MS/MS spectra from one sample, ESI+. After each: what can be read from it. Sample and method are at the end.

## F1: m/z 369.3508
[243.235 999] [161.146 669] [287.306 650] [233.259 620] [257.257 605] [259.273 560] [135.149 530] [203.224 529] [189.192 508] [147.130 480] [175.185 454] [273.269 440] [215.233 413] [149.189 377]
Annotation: Composition C27H45+; not identified further. A better scan would help confirm this. Much of the strong signal is not assigned to this ion. It comes off at 28.5 min.

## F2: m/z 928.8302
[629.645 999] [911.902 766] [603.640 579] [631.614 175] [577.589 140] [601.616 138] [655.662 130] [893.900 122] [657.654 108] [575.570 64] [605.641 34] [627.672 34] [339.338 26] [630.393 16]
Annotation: Best ion formula, uncertain: C59H110NO6+. It comes off at 28.3 min.

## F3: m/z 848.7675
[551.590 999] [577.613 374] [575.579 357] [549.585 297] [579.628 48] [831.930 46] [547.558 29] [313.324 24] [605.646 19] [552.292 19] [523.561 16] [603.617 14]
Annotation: Composition C53H102NO6+; not identified further. A better scan would help confirm this. It comes off at 28.0 min.

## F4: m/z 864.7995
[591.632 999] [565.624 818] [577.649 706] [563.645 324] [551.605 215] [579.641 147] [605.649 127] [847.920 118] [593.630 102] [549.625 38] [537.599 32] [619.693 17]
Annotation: Best ion formula, uncertain: C54H106NO6+. A better scan would help confirm this. It comes off at 28.5 min.

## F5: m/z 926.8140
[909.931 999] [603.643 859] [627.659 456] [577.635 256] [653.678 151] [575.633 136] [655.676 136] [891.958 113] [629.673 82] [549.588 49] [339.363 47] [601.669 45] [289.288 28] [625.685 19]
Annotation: Best ion formula, uncertain: C59H108NO6+. It comes off at 28.0 min.

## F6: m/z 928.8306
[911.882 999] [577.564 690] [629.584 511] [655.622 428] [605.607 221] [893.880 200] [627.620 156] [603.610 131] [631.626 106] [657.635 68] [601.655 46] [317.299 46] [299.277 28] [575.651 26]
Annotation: Best ion formula, uncertain: C59H110NO6+. It comes off at 28.5 min.

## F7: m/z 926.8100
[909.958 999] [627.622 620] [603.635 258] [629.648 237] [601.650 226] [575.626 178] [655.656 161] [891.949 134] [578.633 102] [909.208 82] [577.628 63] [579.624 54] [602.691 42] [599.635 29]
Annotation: Best ion formula, uncertain: C59H106NO6+. What was isolated is the M+2 isotope of that ion. It comes off at 27.9 min.

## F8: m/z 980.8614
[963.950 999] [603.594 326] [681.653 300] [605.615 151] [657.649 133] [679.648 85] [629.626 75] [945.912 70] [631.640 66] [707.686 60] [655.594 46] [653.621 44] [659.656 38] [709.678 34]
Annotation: Best ion formula, uncertain: C63H114NO6+. Much of the strong signal is not assigned to this ion. It comes off at 28.6 min.

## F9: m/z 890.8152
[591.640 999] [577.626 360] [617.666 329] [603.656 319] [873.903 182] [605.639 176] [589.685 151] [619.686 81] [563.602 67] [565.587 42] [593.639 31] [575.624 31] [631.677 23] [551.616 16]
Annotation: Best ion formula, uncertain: C56H108NO6+. A better scan would help confirm this. It comes off at 28.5 min.

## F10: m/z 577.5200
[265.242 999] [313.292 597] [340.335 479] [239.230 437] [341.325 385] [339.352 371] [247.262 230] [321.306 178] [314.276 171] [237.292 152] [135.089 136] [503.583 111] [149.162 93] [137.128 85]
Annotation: Composition C37H69O4+; not identified further. A better scan would help confirm this. It comes off at 27.9 min.

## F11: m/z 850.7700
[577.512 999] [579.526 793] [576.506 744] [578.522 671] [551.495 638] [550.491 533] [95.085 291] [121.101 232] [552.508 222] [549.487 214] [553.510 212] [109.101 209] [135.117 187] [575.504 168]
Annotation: Fragments with one fitting formula: 135.117 C10H15+, 121.101 C9H13+, 109.101 C8H13+, 95.085 C7H11+. No formula scored well. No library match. It comes off at 27.9 min.

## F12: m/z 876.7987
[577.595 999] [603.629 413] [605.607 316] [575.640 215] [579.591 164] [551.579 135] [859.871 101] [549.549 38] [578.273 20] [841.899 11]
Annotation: Composition C55H106NO6+; not identified further. A better scan would help confirm this. It comes off at 28.4 min.

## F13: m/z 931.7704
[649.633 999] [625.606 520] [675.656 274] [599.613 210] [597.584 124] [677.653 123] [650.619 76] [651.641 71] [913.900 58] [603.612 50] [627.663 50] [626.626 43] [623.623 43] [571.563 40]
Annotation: Composition C59H104NaO6+; not identified further. A better scan would help confirm this. It comes off at 28.0 min.

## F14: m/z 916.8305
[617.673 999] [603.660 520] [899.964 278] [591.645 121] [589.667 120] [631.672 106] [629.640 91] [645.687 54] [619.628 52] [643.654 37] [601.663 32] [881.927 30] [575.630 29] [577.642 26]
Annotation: Best ion formula, uncertain: C58H110NO6+. It comes off at 28.5 min.

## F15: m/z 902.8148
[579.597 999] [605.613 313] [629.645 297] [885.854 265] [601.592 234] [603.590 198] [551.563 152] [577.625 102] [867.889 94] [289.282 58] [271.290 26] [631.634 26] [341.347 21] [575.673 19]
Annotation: Composition C57H108NO6+; not identified further. It comes off at 28.6 min.

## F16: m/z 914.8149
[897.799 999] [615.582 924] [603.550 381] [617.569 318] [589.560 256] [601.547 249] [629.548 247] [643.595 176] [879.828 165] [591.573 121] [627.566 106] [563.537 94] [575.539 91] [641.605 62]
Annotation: Best ion formula, uncertain: C58H108NO6+. It comes off at 28.1 min.

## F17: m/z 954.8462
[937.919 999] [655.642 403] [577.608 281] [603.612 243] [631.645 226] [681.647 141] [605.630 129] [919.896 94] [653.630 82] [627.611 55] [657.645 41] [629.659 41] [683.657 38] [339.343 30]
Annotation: Best ion formula, uncertain: C61H112NO6+. It comes off at 28.5 min.

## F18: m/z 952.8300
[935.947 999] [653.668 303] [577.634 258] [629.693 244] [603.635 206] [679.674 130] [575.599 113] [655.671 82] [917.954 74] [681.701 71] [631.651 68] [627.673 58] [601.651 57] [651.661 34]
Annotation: Composition C61H110NO6+; not identified further. A better scan would help confirm this. It comes off at 28.1 min.

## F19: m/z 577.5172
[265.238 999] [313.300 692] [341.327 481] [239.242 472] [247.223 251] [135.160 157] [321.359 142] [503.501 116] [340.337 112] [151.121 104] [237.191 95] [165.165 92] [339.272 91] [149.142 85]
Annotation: Composition C37H69O4+; not identified further. A better scan would help confirm this. Much of the strong signal is not assigned to this ion. It comes off at 28.4 min.

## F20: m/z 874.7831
[551.526 999] [601.562 265] [577.555 190] [C38H73O3+] [857.834 147] [575.546 68] [839.827 57] [579.568 56] [289.246 45] [313.303 37] [605.584 35] [603.571 32] [573.539 26] [552.181 23] [271.336 22]
Annotation: Best ion formula, uncertain: C55H104NO6+. It comes off at 28.1 min.

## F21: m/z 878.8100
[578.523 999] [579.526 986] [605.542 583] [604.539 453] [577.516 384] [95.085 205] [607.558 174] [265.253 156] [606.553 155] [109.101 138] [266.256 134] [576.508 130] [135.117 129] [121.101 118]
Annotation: Best ion formula, uncertain: C55H106NO6+. What was isolated is the M+2 isotope of that ion. It comes off at 28.3 min.

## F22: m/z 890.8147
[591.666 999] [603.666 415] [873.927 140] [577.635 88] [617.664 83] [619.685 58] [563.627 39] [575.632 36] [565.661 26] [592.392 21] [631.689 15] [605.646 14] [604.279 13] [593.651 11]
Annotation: Composition C56H108NO6+; not identified further. Likely class: Glycerolipids. A better scan would help confirm this. It comes off at 28.4 min.

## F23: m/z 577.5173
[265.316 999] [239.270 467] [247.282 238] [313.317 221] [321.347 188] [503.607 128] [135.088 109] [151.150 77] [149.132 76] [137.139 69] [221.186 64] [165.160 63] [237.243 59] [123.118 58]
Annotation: Best ion formula, uncertain: C37H69O4+. A better scan would help confirm this. Much of the strong signal is not assigned to this ion. It comes off at 28.2 min.

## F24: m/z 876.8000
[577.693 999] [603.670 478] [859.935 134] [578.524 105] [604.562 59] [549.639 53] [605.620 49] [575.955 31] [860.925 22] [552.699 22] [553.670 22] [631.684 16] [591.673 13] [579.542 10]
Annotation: Best ion formula, uncertain: C55H106NO6+. It comes off at 28.1 min.

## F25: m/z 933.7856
[933.790 999] [C59H106NaO6+ (precursor)] [651.533 102] [599.502 86] [677.548 83] [C43H74NaO4+] [577.519 80] [C37H69O4+] [629.551 67] [C41H73O4+] [655.567 50] [C43H75O4+] [627.534 40] [649.518 36] [C41H70NaO4+] [652.536 33] [678.552 29] [578.523 25] [600.505 22] [630.555 21]
Annotation: Likely formula C59H106O6 ([M+Na]+, ion C59H106NaO6+). Likely class: Glycerolipids. It comes off at 28.5 min.

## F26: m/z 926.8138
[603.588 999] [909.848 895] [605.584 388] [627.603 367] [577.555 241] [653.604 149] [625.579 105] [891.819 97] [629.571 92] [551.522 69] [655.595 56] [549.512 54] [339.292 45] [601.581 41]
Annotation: Best ion formula, uncertain: C59H108NO6+. It comes off at 28.2 min.

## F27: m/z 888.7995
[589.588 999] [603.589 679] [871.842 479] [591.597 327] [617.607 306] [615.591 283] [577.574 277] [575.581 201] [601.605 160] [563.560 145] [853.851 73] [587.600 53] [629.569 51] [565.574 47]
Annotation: Composition C56H106NO6+; not identified further. A better scan would help confirm this. It comes off at 28.1 min.

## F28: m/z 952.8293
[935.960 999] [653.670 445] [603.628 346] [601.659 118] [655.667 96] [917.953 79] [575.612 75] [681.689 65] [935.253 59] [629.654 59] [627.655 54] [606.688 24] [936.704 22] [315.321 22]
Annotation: Best ion formula, uncertain: C61H110NO6+. Much of the strong signal is not assigned to this ion. It comes off at 28.0 min.

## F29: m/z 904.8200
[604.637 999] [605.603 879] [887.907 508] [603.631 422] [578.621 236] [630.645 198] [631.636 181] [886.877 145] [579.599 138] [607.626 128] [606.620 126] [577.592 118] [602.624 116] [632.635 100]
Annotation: Best ion formula, uncertain: C57H108NO6+. What was isolated is the M+2 isotope of that ion. It comes off at 28.3 min.

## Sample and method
Organism or sample type: Homo sapiens
Mass spectrometer: LTQ Orbitrap Velos
Sample metadata: extract: chloroform/methanol lipid phase (MPLEx); time: 0 h; method: lipidomics LC-MS/MS positive mode, LTQ Orbitrap Velos; material: hepatocarcinoma cell line cells; treatment: mock infection (no virus)
Title: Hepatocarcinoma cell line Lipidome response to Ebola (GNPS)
